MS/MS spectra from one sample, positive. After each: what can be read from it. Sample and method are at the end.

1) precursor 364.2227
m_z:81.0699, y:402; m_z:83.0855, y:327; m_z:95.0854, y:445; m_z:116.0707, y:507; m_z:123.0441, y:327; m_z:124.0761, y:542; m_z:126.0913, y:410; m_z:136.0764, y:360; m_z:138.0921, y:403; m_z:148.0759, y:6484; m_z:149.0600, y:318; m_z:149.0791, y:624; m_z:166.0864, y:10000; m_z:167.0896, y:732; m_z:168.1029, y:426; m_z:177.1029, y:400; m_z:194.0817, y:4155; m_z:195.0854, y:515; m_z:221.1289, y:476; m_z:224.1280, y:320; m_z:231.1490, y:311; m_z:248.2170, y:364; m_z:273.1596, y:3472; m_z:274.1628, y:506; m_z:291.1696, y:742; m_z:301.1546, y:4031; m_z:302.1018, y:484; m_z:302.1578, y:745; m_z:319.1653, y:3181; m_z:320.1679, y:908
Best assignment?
Precursor loses C2H7N to 319.1653, C3H9NO2 to 273.1596. Fragments with one fitting formula: 124.0761 C7H10NO+, 116.0707 C5H10NO2+. Candidate ion formulas, none certain: C19H30N3O4+ 0.12. Eluted at 3.2 min.

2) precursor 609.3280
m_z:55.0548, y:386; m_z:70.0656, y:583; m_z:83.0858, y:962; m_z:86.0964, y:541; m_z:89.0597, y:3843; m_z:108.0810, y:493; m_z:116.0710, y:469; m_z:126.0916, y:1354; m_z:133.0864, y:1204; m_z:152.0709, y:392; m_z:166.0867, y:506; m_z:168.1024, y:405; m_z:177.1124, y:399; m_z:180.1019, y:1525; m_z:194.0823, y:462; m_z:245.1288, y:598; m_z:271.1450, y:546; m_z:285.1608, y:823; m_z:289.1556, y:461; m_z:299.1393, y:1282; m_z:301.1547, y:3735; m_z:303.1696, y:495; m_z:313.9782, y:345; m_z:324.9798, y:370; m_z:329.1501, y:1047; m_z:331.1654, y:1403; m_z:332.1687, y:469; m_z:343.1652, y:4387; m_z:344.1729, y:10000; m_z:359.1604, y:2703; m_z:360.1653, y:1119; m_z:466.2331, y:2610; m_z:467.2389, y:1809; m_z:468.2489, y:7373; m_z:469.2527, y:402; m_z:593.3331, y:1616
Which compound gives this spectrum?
Ion C33H45N4O7+, likely [M+H]+ of C33H44N4O7; structure open. Class: Tetrapyrroles and derivatives. Eluted at 3.2 min.
Assigned peaks: 468.2489: C26H34N3O5+; 466.2331: C26H32N3O5+; 359.1604: C19H23N2O5+; 344.1729: C19H24N2O4+•; 343.1652: C19H23N2O4+; 331.1654: C18H23N2O4+; 329.1501: C18H21N2O4+; 301.1547: C17H21N2O3+; 299.1393: C17H19N2O3+; 289.1556: C16H21N2O3+; 285.1608: C17H21N2O2+; 271.1450: C16H19N2O2+; 245.1288: C14H17N2O2+; 194.0823: C10H12NO3+; 180.1019: C10H14NO2+; 168.1024: C9H14NO2+; 166.0867: C9H12NO2+; 126.0916: C7H12NO+; 116.0710: C5H10NO2+; 108.0810: C7H10N+; 86.0964: C5H12N+; 83.0858: C6H11+; 70.0656: C4H8N+

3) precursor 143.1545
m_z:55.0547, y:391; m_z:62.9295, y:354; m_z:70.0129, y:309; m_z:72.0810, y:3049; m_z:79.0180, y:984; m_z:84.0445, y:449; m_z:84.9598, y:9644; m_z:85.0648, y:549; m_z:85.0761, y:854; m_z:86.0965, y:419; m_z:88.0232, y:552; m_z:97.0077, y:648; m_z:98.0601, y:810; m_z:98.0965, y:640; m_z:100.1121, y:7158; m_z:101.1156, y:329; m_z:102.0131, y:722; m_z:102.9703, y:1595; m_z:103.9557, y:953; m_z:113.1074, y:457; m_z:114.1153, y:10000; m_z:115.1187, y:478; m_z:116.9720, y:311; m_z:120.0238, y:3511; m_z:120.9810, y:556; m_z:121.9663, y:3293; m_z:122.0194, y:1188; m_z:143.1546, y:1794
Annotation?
Ion C8H19N2+, likely [M+H]+ of C8H18N2; structure open. Eluted at 3.2 min.
Assigned peaks: 143.1546: C8H19N2+ precursor; 113.1074: C6H13N2+ (loss of C2H6); 100.1121: C6H14N+ (loss of C2H5N); 98.0965: C6H12N+ (loss of C2H7N); 86.0965: C5H12N+ (loss of C3H7N); 85.0761: C4H9N2+ (loss of C4H10); 72.0810: C4H10N+ (loss of C4H9N)

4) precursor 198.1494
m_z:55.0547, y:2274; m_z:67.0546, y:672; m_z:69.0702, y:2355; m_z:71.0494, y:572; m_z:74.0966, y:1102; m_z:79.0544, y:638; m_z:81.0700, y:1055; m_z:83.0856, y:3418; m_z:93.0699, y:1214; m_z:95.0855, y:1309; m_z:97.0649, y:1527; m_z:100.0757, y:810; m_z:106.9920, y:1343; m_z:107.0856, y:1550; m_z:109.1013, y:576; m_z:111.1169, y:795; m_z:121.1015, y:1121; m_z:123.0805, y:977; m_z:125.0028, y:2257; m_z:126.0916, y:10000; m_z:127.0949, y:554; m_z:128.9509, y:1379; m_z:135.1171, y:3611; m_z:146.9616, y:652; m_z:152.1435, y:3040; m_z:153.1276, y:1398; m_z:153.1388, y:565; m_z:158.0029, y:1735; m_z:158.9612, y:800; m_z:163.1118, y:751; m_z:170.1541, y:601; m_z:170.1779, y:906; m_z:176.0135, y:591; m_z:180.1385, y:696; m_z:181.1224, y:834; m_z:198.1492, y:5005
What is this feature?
Tentative composition C11H20NO2+. A better scan would help confirm this. Eluted at 3.2 min.
Assigned peaks: 198.1492: C11H20NO2+ precursor; 181.1224: C11H17O2+ (loss of NH3); 180.1385: C11H18NO+ (loss of H2O); 170.1541: C10H20NO+ (loss of CO); 163.1118: C11H15O+ (loss of H2O + NH3); 153.1276: C10H17O+ (loss of CH3NO); 152.1435: C10H18N+ (loss of CH2O2); 135.1171: C10H15+ (loss of CH5NO2); 126.0916: C7H12NO+ (loss of C4H8O); 123.0805: C8H11O+ (loss of C3H9NO); 121.1015: C9H13+ (loss of C2H7NO2); 111.1169: C8H15+ (loss of C3H5NO2); 109.1013: C8H13+ (loss of C3H7NO2); 107.0856: C8H11+ (loss of C3H9NO2); 100.0757: C5H10NO+ (loss of C6H10O); 97.0649: C6H9O+; 95.0855: C7H11+; 93.0699: C7H9+; 83.0856: C6H11+; 81.0700: C6H9+; 79.0544: C6H7+; 74.0966: C4H12N+; 71.0494: C4H7O+; 69.0702: C5H9+; 67.0546: C5H7+; 55.0547: C4H7+

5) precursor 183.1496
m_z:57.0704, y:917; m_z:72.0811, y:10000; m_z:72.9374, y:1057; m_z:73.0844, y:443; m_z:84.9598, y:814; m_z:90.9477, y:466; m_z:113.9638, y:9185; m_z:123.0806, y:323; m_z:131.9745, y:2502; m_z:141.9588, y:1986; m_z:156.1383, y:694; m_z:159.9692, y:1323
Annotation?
Ion C10H19N2O+, likely [M+H]+ of C10H18N2O; structure open. Some main peaks are unassigned, so the spectrum may be mixed. Eluted at 3.3 min.

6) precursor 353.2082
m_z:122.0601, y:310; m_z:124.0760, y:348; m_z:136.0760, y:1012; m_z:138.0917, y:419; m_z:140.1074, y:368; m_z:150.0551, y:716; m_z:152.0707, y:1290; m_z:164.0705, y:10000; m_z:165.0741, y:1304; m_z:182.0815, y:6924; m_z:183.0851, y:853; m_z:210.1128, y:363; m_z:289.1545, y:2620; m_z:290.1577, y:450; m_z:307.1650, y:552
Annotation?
Tentative composition C18H29N2O5+. Another ion of the same compound would help confirm this. Eluted at 3.3 min.
Assigned peaks: 307.1650: C16H23N2O4+ (loss of C2H6O); 289.1545: C16H21N2O3+ (loss of C2H8O2); 182.0815: C9H12NO3+; 164.0705: C9H10NO2+; 152.0707: C8H10NO2+; 150.0551: C8H8NO2+; 138.0917: C8H12NO+; 136.0760: C8H10NO+

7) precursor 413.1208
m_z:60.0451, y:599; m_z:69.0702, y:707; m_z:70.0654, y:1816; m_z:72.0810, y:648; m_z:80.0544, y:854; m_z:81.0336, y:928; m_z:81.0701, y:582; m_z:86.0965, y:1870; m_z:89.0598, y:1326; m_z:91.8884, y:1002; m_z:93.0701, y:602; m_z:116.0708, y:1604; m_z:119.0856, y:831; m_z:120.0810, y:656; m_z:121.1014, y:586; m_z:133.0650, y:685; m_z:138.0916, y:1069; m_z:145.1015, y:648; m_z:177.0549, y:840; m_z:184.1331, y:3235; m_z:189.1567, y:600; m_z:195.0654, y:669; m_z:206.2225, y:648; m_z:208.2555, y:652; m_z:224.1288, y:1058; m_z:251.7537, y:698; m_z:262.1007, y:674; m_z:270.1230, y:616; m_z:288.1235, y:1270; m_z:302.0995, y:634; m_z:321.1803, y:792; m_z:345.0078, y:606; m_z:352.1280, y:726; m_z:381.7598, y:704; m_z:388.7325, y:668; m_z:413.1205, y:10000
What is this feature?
Fragments with one fitting formula: 145.1015 C11H13+, 138.0916 C8H12NO+, 121.1014 C9H13+, 120.0810 C8H10N+, 119.0856 C9H11+, 116.0708 C5H10NO2+, 93.0701 C7H9+, 89.0598 C4H9O2+, 86.0965 C5H12N+, 81.0701 C6H9+, 81.0336 C5H5O+, 72.0810 C4H10N+, 70.0654 C4H8N+, 69.0702 C5H9+. Eluted at 3.3 min.

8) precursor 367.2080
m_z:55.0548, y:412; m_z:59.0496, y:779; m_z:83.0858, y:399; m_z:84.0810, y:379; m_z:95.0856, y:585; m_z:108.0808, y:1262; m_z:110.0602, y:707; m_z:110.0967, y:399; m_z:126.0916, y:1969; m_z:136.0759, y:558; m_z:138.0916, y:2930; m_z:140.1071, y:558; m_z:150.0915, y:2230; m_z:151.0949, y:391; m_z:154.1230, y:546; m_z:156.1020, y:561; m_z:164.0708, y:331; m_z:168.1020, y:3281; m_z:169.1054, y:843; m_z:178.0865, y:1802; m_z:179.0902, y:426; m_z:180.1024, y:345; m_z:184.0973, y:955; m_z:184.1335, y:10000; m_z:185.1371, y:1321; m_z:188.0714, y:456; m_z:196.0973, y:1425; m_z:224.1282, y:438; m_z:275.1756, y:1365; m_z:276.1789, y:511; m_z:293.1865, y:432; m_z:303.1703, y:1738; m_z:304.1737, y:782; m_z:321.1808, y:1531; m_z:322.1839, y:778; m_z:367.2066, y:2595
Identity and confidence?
Fragments with one fitting formula: 156.1020 C8H14NO2+, 154.1230 C9H16NO+, 150.0915 C9H12NO+, 140.1071 C8H14NO+, 138.0916 C8H12NO+, 136.0759 C8H10NO+, 126.0916 C7H12NO+, 110.0602 C6H8NO+, 108.0808 C7H10N+, 95.0856 C7H11+, 59.0496 C3H7O+. Eluted at 3.3 min.

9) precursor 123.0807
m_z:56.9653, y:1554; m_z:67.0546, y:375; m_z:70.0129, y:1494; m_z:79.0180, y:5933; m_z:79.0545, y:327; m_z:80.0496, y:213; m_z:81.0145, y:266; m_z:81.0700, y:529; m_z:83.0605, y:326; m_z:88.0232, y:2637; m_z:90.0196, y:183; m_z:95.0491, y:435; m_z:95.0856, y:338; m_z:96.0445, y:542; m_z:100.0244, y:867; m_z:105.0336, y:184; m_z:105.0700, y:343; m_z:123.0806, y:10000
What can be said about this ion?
Ion C8H11O+, likely [M+H]+ of C8H10O; structure open. Eluted at 3.3 min.

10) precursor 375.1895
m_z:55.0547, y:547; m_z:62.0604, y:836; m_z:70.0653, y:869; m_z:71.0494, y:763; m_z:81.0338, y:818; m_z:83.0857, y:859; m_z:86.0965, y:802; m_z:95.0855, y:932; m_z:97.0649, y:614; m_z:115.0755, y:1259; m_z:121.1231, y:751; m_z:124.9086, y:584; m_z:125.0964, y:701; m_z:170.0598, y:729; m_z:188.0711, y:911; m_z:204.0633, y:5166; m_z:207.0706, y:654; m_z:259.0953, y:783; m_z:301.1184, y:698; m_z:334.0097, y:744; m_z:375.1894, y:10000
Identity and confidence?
Tentative composition C18H28N2NaO5+. Another ion of the same compound would help confirm this. Eluted at 3.3 min.
Assigned peaks: 375.1894: C18H28N2NaO5+ precursor; 259.0953: C13H16NaO4+; 204.0633: C9H11NNaO3+; 188.0711: C11H10NO2+; 170.0598: C11H8NO+; 125.0964: C8H13O+; 115.0755: C6H11O2+; 97.0649: C6H9O+; 95.0855: C7H11+; 86.0965: C5H12N+; 83.0857: C6H11+; 81.0338: C5H5O+; 71.0494: C4H7O+; 70.0653: C4H8N+; 62.0604: C2H8NO+; 55.0547: C4H7+

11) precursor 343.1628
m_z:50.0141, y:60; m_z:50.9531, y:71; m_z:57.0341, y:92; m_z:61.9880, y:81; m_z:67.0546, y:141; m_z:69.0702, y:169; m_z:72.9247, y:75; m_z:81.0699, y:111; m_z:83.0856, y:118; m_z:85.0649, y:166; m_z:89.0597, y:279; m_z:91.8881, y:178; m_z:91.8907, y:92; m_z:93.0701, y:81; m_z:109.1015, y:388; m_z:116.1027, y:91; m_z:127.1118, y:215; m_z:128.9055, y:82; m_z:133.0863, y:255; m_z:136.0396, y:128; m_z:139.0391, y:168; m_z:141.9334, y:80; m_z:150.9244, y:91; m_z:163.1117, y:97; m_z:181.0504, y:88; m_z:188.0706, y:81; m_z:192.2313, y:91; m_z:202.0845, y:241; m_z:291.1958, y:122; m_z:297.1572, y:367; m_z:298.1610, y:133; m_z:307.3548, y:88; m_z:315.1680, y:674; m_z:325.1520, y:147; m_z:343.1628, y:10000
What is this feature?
Ion C17H24N2NaO4+, likely [M+Na]+ of C17H24N2O4; structure open. A better scan would help confirm this. Eluted at 3.3 min.
Chance of each structure for C17H24N2O4 [M+Na]+: 0.22 COC(=O)C(Cc1ccccc1)NC(=O)C(CC(C)C)NC=O; 0.03 5-formamido-6-oxo-6-(4-phenylbutylamino)hexanoic acid, O=CNC(CCCC(=O)O)C(=O)NCCCCc1ccccc1; 0.75 none of these
Assigned peaks: 343.1628: C17H24N2NaO4+ precursor; 325.1520: C17H22N2NaO3+ (loss of H2O); 315.1680: C16H24N2NaO3+ (loss of CO); 297.1572: C16H22N2NaO2+ (loss of CH2O2); 202.0845: C10H13NNaO2+; 188.0706: C11H10NO2+; 181.0504: C9H9O4+; 163.1117: C11H15O+; 139.0391: C7H7O3+; 136.0396: C7H6NO2+; 127.1118: C8H15O+; 109.1015: C8H13+; 93.0701: C7H9+; 85.0649: C5H9O+; 83.0856: C6H11+; 81.0699: C6H9+; 69.0702: C5H9+; 67.0546: C5H7+; 57.0341: C3H5O+

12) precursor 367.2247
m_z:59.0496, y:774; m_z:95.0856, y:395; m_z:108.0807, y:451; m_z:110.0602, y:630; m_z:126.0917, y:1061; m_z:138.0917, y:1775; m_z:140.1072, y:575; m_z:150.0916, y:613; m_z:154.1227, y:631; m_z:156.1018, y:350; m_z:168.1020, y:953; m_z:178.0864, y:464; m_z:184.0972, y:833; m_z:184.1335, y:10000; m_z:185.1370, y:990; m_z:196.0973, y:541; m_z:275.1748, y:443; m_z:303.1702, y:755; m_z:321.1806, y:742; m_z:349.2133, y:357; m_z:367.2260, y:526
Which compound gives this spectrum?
Fragments with one fitting formula: 154.1227 C9H16NO+, 150.0916 C9H12NO+, 140.1072 C8H14NO+, 138.0917 C8H12NO+, 126.0917 C7H12NO+, 110.0602 C6H8NO+, 59.0496 C3H7O+. Eluted at 3.3 min.

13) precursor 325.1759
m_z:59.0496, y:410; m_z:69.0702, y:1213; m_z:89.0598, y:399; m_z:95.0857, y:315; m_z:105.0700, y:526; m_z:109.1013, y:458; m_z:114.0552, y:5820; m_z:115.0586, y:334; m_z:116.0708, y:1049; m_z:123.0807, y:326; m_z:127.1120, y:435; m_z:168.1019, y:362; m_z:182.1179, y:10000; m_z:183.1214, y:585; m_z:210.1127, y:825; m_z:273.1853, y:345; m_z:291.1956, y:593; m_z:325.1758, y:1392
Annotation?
Tentative composition C16H25N2O5+. Another ion of the same compound would help confirm this. Eluted at 3.3 min.
Assigned peaks: 325.1758: C16H25N2O5+ precursor; 210.1127: C11H16NO3+; 182.1179: C10H16NO2+; 127.1120: C8H15O+; 116.0708: C5H10NO2+; 114.0552: C5H8NO2+; 109.1013: C8H13+; 105.0700: C8H9+; 69.0702: C5H9+; 59.0496: C3H7O+

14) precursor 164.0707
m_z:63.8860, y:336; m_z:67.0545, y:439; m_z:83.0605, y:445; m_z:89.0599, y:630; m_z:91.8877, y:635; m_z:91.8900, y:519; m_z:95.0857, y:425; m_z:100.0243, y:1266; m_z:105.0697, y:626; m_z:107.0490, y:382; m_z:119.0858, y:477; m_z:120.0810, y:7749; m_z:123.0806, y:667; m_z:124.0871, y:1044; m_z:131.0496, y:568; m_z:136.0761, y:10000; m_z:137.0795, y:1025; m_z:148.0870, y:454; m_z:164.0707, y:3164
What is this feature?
Tentatively Tyrosine, NC(Cc1ccc(O)cc1)C(=O)O (C9H11NO3, [M+H-H2O]+). Eluted at 3.3 min.
Chance of each structure for C9H11NO3 [M+H-H2O]+: 0.51 Tyrosine, NC(Cc1ccc(O)cc1)C(=O)O; 0.49 none of these
Assigned peaks: 164.0707: C9H10NO2+ precursor; 136.0761: C8H10NO+ (loss of CO); 120.0810: C8H10N+ (loss of CO2); 105.0697: C8H9+ (loss of CHNO2); 67.0545: C5H7+ (loss of C4H3NO2)

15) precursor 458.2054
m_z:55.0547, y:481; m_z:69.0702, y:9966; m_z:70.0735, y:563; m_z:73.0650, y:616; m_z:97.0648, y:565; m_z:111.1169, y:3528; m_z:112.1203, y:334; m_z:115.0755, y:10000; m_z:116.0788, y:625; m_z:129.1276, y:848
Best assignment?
Fragments with one fitting formula: 129.1276 C8H17O+, 115.0755 C6H11O2+, 111.1169 C8H15+, 97.0648 C6H9O+, 73.0650 C4H9O+, 69.0702 C5H9+. Candidate ion formulas, none certain: C18H36NO10S+ 0.17. Eluted at 3.3 min.

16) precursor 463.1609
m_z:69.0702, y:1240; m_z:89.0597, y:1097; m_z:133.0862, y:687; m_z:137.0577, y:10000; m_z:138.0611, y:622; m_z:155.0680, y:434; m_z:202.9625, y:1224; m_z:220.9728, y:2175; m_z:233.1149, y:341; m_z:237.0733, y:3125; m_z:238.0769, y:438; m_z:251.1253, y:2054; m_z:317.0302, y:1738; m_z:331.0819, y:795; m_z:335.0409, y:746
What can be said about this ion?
Fragments with one fitting formula: 133.0862 C6H13O3+, 89.0597 C4H9O2+, 69.0702 C5H9+. Eluted at 3.3 min.
